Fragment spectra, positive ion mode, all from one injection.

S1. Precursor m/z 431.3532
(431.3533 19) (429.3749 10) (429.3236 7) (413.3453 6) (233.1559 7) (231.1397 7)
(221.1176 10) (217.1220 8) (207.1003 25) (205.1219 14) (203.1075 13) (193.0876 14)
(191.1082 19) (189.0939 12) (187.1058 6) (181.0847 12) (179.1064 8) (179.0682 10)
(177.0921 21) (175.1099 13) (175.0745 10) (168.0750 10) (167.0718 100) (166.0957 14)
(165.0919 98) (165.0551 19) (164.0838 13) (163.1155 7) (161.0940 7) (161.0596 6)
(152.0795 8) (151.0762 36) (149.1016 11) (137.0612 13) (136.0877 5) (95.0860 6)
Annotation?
Low-mass fragments fit 165.0919 C10H13O2+, 151.0762 C9H11O2+, 95.0860 C7H11+. Eluted at 10.6 min.

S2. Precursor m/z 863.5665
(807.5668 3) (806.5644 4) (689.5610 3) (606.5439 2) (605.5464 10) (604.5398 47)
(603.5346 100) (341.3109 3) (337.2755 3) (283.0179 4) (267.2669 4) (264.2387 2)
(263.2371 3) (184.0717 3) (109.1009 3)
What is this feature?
Ion C45H84O13P+, likely [M+H]+ of C45H83O13P; structure open. Eluted at 9.3 min.
Peaks:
- 603.5346: C39H71O4+
- 605.5464: C39H73O4+

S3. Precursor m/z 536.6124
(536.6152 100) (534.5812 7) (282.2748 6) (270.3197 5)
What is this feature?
Best ion formula, uncertain: C37H78N+. Eluted at 12.4 min.

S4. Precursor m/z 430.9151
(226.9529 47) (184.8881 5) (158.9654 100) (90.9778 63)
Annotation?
Likely salt cluster ion: C6H6O12Na7+. Eluted at 13.2 min.

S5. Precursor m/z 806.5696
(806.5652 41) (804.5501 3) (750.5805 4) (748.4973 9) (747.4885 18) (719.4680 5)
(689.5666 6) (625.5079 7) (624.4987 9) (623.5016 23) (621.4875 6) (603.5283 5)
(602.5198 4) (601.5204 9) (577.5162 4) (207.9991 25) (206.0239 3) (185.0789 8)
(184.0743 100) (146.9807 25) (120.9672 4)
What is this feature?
Ion formula C46H81NO8P+; adduct and structure open. Eluted at 9.2 min.

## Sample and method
Instrument: maXis
Preparation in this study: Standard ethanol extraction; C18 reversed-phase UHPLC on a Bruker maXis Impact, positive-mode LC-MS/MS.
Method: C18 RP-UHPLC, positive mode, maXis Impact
Material: standard mix
Run type: standard
Extract: ethanol
Project: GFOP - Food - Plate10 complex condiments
